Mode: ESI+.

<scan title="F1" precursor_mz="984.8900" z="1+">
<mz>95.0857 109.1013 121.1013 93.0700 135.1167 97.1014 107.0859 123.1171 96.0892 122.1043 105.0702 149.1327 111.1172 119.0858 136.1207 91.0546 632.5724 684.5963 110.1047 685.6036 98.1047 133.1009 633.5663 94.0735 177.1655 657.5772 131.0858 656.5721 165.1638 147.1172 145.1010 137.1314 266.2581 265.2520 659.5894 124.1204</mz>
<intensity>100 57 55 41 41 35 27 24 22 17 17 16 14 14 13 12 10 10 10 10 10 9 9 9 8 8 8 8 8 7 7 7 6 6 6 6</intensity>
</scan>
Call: Best ion formula, uncertain: C63H116NO6+. Eluted at 72.1 min.

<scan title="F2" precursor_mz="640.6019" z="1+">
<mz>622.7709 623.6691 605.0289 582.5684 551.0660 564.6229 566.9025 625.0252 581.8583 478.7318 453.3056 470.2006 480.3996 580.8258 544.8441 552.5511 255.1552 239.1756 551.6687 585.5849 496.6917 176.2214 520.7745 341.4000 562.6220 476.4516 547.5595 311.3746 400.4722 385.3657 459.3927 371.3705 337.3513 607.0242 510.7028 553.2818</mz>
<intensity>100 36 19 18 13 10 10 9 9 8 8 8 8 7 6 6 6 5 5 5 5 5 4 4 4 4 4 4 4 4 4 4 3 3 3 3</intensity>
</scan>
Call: Best ion formula, uncertain: C43H78NO2+. This scan alone may not settle the call. Eluted at 72.1 min.

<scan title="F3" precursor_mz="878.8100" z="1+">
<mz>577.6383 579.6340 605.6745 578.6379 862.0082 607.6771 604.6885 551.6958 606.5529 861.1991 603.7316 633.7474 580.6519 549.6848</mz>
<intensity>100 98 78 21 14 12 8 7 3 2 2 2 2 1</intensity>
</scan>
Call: Best ion formula, uncertain: C55H106NO6+. What was isolated is the M+2 isotope of that ion. Eluted at 72.1 min.

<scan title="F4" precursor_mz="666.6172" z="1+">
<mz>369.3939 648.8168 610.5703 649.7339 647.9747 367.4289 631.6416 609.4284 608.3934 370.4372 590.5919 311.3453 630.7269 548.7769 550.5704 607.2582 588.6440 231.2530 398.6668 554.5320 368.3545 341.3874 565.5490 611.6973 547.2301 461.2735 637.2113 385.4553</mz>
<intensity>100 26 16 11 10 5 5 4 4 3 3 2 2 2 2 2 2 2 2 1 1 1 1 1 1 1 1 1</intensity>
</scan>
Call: Best ion formula, uncertain: C45H80NO2+. This scan alone may not settle the call. Eluted at 72.1 min.

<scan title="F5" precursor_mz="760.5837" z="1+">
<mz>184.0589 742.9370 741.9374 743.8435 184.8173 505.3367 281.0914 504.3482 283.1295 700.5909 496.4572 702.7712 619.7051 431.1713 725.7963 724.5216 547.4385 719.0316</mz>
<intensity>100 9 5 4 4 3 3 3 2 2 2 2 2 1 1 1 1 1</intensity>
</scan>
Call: Best ion formula, uncertain: C42H83NO8P+. This scan alone may not settle the call. Eluted at 72.2 min.

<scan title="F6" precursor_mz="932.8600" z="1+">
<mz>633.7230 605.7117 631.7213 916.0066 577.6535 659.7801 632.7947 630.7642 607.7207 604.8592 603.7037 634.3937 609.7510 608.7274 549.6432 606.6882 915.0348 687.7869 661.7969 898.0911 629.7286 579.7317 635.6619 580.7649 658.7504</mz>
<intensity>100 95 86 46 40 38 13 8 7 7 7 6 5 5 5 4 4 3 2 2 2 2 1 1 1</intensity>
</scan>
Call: Composition C59H114NO6+; not identified further. This scan alone may not settle the call. Eluted at 72.3 min.

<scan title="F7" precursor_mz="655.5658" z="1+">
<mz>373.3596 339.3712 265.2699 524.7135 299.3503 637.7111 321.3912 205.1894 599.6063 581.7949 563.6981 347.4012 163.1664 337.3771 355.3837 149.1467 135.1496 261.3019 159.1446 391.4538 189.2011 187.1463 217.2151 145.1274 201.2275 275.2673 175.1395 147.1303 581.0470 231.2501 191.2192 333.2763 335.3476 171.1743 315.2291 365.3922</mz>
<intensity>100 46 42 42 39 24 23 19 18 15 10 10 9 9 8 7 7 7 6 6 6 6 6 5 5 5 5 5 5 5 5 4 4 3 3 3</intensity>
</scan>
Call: Best ion formula, uncertain: C43H75O4+. This scan alone may not settle the call. Some main peaks are unassigned, so the spectrum may be mixed. Eluted at 72.3 min.

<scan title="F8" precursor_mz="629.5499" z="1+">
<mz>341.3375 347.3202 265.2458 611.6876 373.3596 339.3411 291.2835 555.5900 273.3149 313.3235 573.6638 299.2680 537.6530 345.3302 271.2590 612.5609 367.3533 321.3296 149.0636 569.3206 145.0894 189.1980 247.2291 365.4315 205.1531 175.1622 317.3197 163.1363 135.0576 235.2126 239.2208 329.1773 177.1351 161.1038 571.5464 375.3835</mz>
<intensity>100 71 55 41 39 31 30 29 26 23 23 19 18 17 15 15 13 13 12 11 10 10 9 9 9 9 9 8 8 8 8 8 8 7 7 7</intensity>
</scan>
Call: Composition C41H73O4+; not identified further. This scan alone may not settle the call. Eluted at 72.3 min.

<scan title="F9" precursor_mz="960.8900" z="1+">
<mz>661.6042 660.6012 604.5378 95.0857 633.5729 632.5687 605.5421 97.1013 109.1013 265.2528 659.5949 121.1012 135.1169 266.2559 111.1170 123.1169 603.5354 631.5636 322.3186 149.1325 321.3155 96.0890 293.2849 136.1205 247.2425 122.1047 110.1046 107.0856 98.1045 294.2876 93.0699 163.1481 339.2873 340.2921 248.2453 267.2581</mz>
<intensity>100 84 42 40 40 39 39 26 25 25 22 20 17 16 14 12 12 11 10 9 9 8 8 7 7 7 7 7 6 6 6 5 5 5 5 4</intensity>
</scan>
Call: Best ion formula, uncertain: C61H116NO6+. What was isolated is the M+2 isotope of that ion. Eluted at 72.3 min.

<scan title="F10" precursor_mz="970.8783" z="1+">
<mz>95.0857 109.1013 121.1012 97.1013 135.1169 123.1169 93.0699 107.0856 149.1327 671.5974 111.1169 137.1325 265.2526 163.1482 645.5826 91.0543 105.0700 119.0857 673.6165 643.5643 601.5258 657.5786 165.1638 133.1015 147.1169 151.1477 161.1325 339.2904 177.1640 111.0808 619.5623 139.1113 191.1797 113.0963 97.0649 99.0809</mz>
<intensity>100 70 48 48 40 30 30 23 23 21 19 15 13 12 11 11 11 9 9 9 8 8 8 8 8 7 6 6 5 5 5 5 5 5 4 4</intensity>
<ann>"C7H11+" "C8H13+" "C9H13+" "C7H13+" "C10H15+" "C9H15+" "C7H9+" "C8H11+" "C11H17+" "C44H79O4+" "C8H15+" "C10H17+" "C18H33O+" "C12H19+" "C42H77O4+" "C7H7+" "C8H9+" "C9H11+" "C44H81O4+" "C42H75O4+" "" "" "C12H21+" "C10H13+" "C11H15+" "C11H19+" "C12H17+" "C21H39O3+" "C13H21+" "C7H11O+" "" "C9H15O+" "C14H23+" "C7H13O+" "C6H9O+" "C6H11O+"</ann>
</scan>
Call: Best ion formula, uncertain: C62H116NO6+. Eluted at 72.3 min.

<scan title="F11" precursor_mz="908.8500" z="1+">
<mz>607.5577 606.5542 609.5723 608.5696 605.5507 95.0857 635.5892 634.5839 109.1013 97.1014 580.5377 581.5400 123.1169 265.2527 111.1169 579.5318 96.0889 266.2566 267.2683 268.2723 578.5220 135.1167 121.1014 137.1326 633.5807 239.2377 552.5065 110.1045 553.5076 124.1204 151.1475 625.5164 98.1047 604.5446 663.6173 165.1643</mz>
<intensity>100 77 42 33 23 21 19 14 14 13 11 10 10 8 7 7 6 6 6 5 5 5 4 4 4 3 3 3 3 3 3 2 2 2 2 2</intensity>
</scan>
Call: By mass alone: 123.1169 C9H15+, 111.1169 C8H15+, 109.1013 C8H13+, 97.1014 C7H13+, 95.0857 C7H11+. Formula: undetermined. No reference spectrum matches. Eluted at 72.3 min.

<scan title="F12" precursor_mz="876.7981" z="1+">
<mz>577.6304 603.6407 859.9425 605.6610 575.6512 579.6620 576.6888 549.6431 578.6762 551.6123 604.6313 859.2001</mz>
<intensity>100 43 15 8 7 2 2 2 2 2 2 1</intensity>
<ann>"C40H81O+" "" "" "C42H85O+" "C41H83+" "" "" "" "" "" "" ""</ann>
</scan>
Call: Ion C55H106NO6+, likely [M+NH4]+ of C55H102O6; structure open. Class: Glycerolipids. This scan alone may not settle the call. Eluted at 72.4 min.

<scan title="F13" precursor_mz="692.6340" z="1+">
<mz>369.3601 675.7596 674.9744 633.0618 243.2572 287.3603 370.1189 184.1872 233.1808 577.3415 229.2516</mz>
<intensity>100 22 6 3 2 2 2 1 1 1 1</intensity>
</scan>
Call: Best ion formula, uncertain: C47H82NO2+. Eluted at 72.4 min.

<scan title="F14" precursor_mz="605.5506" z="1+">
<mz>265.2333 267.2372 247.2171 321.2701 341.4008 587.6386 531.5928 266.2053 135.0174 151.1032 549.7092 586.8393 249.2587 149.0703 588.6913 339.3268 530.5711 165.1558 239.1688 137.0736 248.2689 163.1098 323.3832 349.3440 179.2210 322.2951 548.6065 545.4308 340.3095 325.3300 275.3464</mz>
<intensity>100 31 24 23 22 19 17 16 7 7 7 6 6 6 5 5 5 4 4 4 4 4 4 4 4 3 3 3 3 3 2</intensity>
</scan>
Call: Composition C39H73O4+; not identified further. This scan alone may not settle the call. Eluted at 72.5 min.

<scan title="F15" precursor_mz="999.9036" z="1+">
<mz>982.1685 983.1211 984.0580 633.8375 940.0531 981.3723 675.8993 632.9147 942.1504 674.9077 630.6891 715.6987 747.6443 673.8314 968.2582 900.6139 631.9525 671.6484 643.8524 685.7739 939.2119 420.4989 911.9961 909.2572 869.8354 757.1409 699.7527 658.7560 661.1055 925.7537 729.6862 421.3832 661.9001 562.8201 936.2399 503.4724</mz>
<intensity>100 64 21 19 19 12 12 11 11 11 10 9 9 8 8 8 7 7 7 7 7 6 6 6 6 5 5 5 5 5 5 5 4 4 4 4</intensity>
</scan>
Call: Best ion formula, uncertain: C63H119N2O6+. This ion alone may not settle the call. Eluted at 72.5 min.

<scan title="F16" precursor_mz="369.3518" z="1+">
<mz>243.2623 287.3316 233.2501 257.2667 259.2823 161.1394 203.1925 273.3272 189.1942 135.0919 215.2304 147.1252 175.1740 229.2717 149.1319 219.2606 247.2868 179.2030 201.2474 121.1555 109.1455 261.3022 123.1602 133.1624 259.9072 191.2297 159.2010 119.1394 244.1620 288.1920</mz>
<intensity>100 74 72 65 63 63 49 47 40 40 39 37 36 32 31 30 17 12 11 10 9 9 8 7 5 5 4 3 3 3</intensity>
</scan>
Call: Composition C27H45+; not identified further. This scan alone may not settle the call. Some main peaks are unassigned, so the spectrum may be mixed. Eluted at 72.5 min.

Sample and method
Species: Homo sapiens
Acquired on: LTQ Orbitrap Velos
Study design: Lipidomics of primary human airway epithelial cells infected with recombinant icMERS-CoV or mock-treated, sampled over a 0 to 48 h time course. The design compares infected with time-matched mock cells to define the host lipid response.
Sample: method: lipidomics, positive mode, LC-MS/MS, LTQ Orbitrap Velos; treatment: icMERS-CoV infection; time: 12 h; material: primary human airway epithelial cells; extract: MPLEx chloroform/methanol, lipid phase
Data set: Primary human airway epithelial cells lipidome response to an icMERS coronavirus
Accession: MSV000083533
